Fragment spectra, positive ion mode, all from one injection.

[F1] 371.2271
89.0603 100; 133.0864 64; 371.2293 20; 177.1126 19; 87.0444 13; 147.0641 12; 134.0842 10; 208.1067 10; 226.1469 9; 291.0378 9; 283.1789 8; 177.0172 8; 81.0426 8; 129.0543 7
Ion formula probably C16H35O9+. (p = 0.85). Elutes at 0.7 min.
Fragment ions: 87.0444: C4H7O2+ | 89.0603: C4H9O2+ | 129.0543: C6H9O3+ | 133.0864: C6H13O3+ | 177.1126: C8H17O4+ | 371.2293: precursor

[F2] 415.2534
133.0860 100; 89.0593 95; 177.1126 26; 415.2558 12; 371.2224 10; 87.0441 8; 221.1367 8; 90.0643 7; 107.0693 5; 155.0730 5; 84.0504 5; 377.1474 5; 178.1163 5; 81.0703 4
Likely Nonaethylene glycol, OCCOCCOCCOCCOCCOCCOCCOCCOCCO (C18H38O10, [M+H]+). A better scan would help confirm this. (p = 0.76). Elutes at 0.7 min.
Candidates for C18H38O10 [M+H]+, with the chance of each: Nonaethylene glycol, OCCOCCOCCOCCOCCOCCOCCOCCOCCO 0.76 | COCOCOCCCOCOCCCOCOCCCOCCOCCO 0.04 | OCCOCCOCCOCCOCCOCC(O)CCC(CO)(CO)CO 0.03 | other 0.17
Fragment ions: 81.0703: C6H9+ | 87.0441: C4H7O2+ | 89.0593: C4H9O2+ | 133.0860: C6H13O3+ | 177.1126: C8H17O4+ | 415.2558: precursor

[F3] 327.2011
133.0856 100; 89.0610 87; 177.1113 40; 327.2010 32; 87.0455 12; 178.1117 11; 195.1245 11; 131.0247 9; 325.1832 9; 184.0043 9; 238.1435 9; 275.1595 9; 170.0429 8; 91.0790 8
heptaethylene glycol, OCCOCCOCCOCCOCCOCCOCCO; C14H30O8, [M+H]+. No standard was run. Elutes at 0.7 min.

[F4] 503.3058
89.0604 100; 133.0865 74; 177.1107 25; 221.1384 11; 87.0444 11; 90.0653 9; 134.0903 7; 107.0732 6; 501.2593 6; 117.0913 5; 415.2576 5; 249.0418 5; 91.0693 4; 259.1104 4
Ion formula probably C22H47O12+. This ion alone may not settle the call. (p = 0.79). Elutes at 0.8 min.
Fragment ions: 87.0444: C4H7O2+ | 89.0604: C4H9O2+ | 117.0913: C6H13O2+ | 133.0865: C6H13O3+ | 221.1384: C10H21O5+

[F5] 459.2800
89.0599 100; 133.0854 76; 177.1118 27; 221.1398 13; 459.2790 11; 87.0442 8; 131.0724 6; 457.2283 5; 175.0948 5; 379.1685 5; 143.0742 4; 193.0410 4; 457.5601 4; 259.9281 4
Likely decaethylene glycol, OCCOCCOCCOCCOCCOCCOCCOCCOCCOCCO (C20H42O11, [M+H]+). A better scan would help confirm this. (p = 0.77). Elutes at 0.8 min.
Candidates for C20H42O11 [M+H]+, with the chance of each: decaethylene glycol, OCCOCCOCCOCCOCCOCCOCCOCCOCCOCCO 0.77 | other 0.23
Fragment ions: 87.0442: C4H7O2+ | 89.0599: C4H9O2+ | 133.0854: C6H13O3+ | 177.1118: C8H17O4+ | 459.2790: precursor

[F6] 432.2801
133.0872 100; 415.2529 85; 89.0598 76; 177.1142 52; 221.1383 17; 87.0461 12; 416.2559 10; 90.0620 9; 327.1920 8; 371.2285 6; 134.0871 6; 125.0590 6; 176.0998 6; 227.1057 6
Ion formula probably C18H42NO10+. A better scan would help confirm this. (p = 0.72). Elutes at 0.8 min.
Fragment ions: 89.0598: C4H9O2+ | 125.0590: C7H9O2+ | 177.1142: C11H15NO+• | 221.1383: C10H21O5+ | 371.2285: C16H35O9+ (C2H7NO lost) | 415.2529: C18H39O10+ (NH3 lost)

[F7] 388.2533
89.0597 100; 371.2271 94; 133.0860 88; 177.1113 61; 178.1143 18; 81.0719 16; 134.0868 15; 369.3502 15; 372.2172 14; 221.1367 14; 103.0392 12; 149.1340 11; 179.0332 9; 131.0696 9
Likely Octaethylene glycol, OCCOCCOCCOCCOCCOCCOCCOCCO (C16H34O9, [M+NH4]+). (p = 0.83). Elutes at 0.8 min.
Candidates for C16H34O9 [M+NH4]+, with the chance of each: Octaethylene glycol, OCCOCCOCCOCCOCCOCCOCCOCCO 0.83 | other 0.17
Fragment ions: 89.0597: C4H9O2+ | 103.0392: C4H7O3+ | 131.0696: C6H11O3+ | 133.0860: C6H13O3+ | 371.2271: C16H35O9+ (NH3 lost)

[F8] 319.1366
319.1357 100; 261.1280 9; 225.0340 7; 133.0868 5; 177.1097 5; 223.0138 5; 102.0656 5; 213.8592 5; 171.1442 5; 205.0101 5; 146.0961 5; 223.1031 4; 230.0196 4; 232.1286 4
Small ions: 133.0868 C6H13O3+, 102.0656 C3H8N3O+. Possible markers: 133.0868 (polyethylene glycol unit). Formula: undetermined. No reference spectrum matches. Elutes at 0.8 min.

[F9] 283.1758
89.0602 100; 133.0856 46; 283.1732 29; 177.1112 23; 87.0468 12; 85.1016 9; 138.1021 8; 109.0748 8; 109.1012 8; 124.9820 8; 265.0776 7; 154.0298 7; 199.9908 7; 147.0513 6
[M+H]+ of C12H26O7; best candidate, uncertain: Hexaethylene glycol, OCCOCCOCCOCCOCCOCCO. Likely class: Organooxygen compounds. (p = 0.58). Elutes at 0.9 min.
Candidates for C12H26O7 [M+H]+, with the chance of each: Hexaethylene glycol, OCCOCCOCCOCCOCCOCCO 0.58 | other 0.42
Fragment ions: 85.1016: C6H13+ | 89.0602: C4H9O2+ | 109.1012: C8H13+ | 133.0856: C6H13O3+ | 283.1732: precursor

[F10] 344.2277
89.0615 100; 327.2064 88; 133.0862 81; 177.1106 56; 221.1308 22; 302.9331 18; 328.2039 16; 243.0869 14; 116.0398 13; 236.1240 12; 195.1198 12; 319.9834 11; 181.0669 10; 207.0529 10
Ion formula probably C14H34NO8+. Much of the strong signal is not assigned to this ion. Elutes at 0.9 min.

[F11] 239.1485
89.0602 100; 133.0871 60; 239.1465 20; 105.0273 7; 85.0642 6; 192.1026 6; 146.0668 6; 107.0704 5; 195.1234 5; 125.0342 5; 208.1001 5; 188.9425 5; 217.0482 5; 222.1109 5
[M+H]+ of C10H22O6; best candidate, uncertain: pentaethylene glycol, OCCOCCOCCOCCOCCO. Likely class: Organooxygen compounds. (p = 0.52). Elutes at 0.9 min.
Candidates for C10H22O6 [M+H]+, with the chance of each: pentaethylene glycol, OCCOCCOCCOCCOCCO 0.52 | 2-[2-[1-[2-(2-hydroxyethoxy)ethoxy]ethoxy]ethoxy]ethanol, CC(OCCOCCO)OCCOCCO 0.04 | other 0.44
Fragment ions: 85.0642: C5H9O+ | 89.0602: C4H9O2+ | 107.0704: C4H11O3+ | 195.1234: C8H19O5+ (C2H4O lost) | 239.1465: precursor

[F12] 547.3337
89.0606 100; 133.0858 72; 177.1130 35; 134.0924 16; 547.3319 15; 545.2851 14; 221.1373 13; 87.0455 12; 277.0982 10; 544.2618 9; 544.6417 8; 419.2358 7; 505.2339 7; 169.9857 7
Likely dodecaethylene glycol, OCCOCCOCCOCCOCCOCCOCCOCCOCCOCCOCCOCCO (C24H50O13, [M+H]+). Likely class: Organooxygen compounds. (p = 0.82). Elutes at 0.9 min.
Candidates for C24H50O13 [M+H]+, with the chance of each: dodecaethylene glycol, OCCOCCOCCOCCOCCOCCOCCOCCOCCOCCOCCOCCO 0.82 | OCCOCCOCCOCCOCCOCCCCOCCOCCOCCOCCOCCOO 0.07 | other 0.11
Fragment ions: 89.0606: C4H9O2+ | 133.0858: C6H13O3+ | 177.1130: C8H17O4+ | 547.3319: precursor

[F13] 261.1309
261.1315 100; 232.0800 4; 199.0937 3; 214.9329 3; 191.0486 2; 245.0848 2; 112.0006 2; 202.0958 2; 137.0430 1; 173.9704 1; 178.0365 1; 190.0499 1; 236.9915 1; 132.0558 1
Ion formula probably C10H22NaO6+. This ion alone may not settle the call. Elutes at 1.0 min.

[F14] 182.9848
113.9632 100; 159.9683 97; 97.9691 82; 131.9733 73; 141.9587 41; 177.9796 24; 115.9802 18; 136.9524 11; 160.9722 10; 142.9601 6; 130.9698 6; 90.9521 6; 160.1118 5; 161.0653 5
Reads as inorganic or metal-containing ion. (p = 0.80). Elutes at 1.0 min.

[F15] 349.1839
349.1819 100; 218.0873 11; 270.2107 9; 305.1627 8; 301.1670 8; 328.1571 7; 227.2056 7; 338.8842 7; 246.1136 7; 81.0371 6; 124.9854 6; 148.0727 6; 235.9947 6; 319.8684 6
Ion formula probably C14H30NaO8+. This ion alone may not settle the call. Elutes at 1.1 min.

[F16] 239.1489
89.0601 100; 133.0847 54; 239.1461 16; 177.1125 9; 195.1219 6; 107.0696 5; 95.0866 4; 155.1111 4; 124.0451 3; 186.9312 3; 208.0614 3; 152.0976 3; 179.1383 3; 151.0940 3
[M+H]+ of C10H22O6; a weak lead is pentaethylene glycol, OCCOCCOCCOCCOCCO or something close to it. (p = 0.58). Elutes at 1.3 min.
Candidates for C10H22O6 [M+H]+, with the chance of each: pentaethylene glycol, OCCOCCOCCOCCOCCO 0.45 | other 0.55
Fragment ions: 89.0601: C4H9O2+ | 95.0866: C7H11+ | 107.0696: C4H11O3+ | 177.1125: C8H17O4+ (C2H6O2 lost)

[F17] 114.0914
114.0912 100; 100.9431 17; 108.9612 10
Ion formula probably C6H12NO+. A better scan would help confirm this. Elutes at 1.4 min.

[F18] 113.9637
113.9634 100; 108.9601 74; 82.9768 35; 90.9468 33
Likely iron adduct ion: FeC2H4NO+. A better scan would help confirm this. (p = 0.94). Elutes at 1.4 min.

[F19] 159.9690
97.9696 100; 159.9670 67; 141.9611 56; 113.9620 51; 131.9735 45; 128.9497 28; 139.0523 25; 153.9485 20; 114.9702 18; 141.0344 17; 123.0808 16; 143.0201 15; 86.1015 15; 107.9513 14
Reads as inorganic or metal-containing ion. (p = 0.65). Elutes at 1.5 min.

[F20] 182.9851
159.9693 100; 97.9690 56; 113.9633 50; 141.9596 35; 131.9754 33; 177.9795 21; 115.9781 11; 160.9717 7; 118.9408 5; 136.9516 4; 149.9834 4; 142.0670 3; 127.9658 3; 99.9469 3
Reads as inorganic or metal-containing ion. (p = 0.80). Elutes at 1.6 min.

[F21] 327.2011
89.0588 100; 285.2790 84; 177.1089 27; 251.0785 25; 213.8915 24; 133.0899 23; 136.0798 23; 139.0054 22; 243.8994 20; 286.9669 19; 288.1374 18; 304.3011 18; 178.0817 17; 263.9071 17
Ion formula probably C14H31O8+. Much of the strong signal is not assigned to this ion. Elutes at 1.7 min.

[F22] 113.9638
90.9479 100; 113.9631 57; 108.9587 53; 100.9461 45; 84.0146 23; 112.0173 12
Reads as inorganic or metal-containing ion. (p = 0.65). Elutes at 2.0 min.

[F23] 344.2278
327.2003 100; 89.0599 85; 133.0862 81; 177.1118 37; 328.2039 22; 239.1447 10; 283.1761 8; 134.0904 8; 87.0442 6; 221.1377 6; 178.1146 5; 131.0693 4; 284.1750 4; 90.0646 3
Likely heptaethylene glycol, OCCOCCOCCOCCOCCOCCOCCO (C14H30O8, [M+NH4]+). Likely class: Organooxygen compounds. (p = 0.77). Elutes at 2.3 min.
Candidates for C14H30O8 [M+NH4]+, with the chance of each: heptaethylene glycol, OCCOCCOCCOCCOCCOCCOCCO 0.77 | other 0.23
Fragment ions: 87.0442: C4H7O2+ | 89.0599: C4H9O2+ | 133.0862: C6H13O3+ | 177.1118: C8H17O4+ | 283.1761: C12H27O7+ (C2H7NO lost) | 327.2003: C14H31O8+ (NH3 lost)

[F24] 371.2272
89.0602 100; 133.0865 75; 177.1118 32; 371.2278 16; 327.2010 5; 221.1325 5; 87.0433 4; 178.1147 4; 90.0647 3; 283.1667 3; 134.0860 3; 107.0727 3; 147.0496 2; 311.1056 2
[M+H]+ of C16H34O9; best candidate, uncertain: Octaethylene glycol, OCCOCCOCCOCCOCCOCCOCCOCCO. Likely class: Organooxygen compounds. (p = 0.51). Elutes at 2.3 min.
Candidates for C16H34O9 [M+H]+, with the chance of each: Octaethylene glycol, OCCOCCOCCOCCOCCOCCOCCOCCO 0.51 | other 0.49
Fragment ions: 87.0433: C4H7O2+ | 89.0602: C4H9O2+ | 133.0865: C6H13O3+ | 177.1118: C8H17O4+ | 327.2010: C14H31O8+ (C2H4O lost) | 371.2278: precursor

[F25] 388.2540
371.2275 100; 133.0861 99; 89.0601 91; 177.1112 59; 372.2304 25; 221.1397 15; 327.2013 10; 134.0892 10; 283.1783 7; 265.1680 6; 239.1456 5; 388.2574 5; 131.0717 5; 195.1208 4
Likely Octaethylene glycol, OCCOCCOCCOCCOCCOCCOCCOCCO (C16H34O9, [M+NH4]+). A better scan would help confirm this. (p = 0.78). Elutes at 2.4 min.
Candidates for C16H34O9 [M+NH4]+, with the chance of each: Octaethylene glycol, OCCOCCOCCOCCOCCOCCOCCOCCO 0.78 | other 0.22
Fragment ions: 89.0601: C4H9O2+ | 133.0861: C6H13O3+ | 327.2013: C14H31O8+ (C2H7NO lost) | 371.2275: C16H35O9+ (NH3 lost) | 388.2574: precursor

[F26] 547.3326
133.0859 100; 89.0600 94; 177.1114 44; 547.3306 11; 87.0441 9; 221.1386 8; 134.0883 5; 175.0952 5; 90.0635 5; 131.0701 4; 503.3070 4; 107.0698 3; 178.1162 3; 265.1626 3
Likely dodecaethylene glycol, OCCOCCOCCOCCOCCOCCOCCOCCOCCOCCOCCOCCO (C24H50O13, [M+H]+). Likely class: Organooxygen compounds. (p = 0.70). Elutes at 2.6 min.
Candidates for C24H50O13 [M+H]+, with the chance of each: dodecaethylene glycol, OCCOCCOCCOCCOCCOCCOCCOCCOCCOCCOCCOCCO 0.70 | other 0.30
Fragment ions: 87.0441: C4H7O2+ | 89.0600: C4H9O2+ | 131.0701: C6H11O3+ | 133.0859: C6H13O3+ | 177.1114: C8H17O4+ | 221.1386: C10H21O5+ | 547.3306: precursor

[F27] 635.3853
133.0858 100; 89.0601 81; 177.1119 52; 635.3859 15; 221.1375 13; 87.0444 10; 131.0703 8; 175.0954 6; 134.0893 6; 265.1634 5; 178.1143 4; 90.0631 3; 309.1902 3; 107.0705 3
Likely HO-PEG14-OH, OCCOCCOCCOCCOCCOCCOCCOCCOCCOCCOCCOCCOCCOCCO (C28H58O15, [M+H]+). Likely class: Organooxygen compounds. (p = 0.81). Elutes at 2.6 min.
Candidates for C28H58O15 [M+H]+, with the chance of each: HO-PEG14-OH, OCCOCCOCCOCCOCCOCCOCCOCCOCCOCCOCCOCCOCCOCCO 0.81 | other 0.19
Fragment ions: 87.0444: C4H7O2+ | 89.0601: C4H9O2+ | 131.0703: C6H11O3+ | 133.0858: C6H13O3+ | 177.1119: C8H17O4+ | 635.3859: precursor

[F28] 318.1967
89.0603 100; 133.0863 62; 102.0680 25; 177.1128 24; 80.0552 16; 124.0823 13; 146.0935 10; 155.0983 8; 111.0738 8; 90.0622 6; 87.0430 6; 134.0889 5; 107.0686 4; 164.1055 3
Small ions: 89.0603 C4H9O2+. Possible markers: 89.0603 (polyethylene glycol unit). Formula: undetermined. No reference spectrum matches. Elutes at 2.7 min.

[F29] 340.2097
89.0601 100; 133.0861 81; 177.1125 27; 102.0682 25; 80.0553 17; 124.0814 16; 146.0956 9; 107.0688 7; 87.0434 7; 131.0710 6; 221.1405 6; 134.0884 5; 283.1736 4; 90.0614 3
Small ions: 133.0861 C6H13O3+, 131.0710 C6H11O3+, 89.0601 C4H9O2+. Possible markers: 133.0861 (polyethylene glycol unit), 89.0601 (polyethylene glycol unit). Formula: undetermined. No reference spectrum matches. Elutes at 2.7 min.

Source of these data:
Species: Homo sapiens
Acquired on: maXis
Study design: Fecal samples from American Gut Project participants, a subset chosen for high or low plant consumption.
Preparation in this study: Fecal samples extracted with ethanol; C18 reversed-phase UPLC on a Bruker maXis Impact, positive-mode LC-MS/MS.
Extract: ethanol
Material: feces
Method: C18 RP-UPLC, Bruker maXis Impact, positive mode
Dataset: AGP high/low plant consumption subset
Keywords: fecal, human
